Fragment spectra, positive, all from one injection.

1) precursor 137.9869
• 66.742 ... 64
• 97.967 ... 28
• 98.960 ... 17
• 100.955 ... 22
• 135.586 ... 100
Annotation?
Likely inorganic or metal-containing ion. RT = 14.9 min Collision energy 15.

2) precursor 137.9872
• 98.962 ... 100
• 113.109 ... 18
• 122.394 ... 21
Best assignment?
Likely inorganic or metal-containing ion. This scan alone may not settle the call. RT = 14.8 min Collision energy 15.

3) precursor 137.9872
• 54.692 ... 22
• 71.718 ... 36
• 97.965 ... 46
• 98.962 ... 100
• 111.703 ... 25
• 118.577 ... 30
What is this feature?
Likely inorganic or metal-containing ion. This scan alone may not settle the call. RT = 14.9 min Collision energy 15.

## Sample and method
Acquired on: Waters SYNAPT G2-S
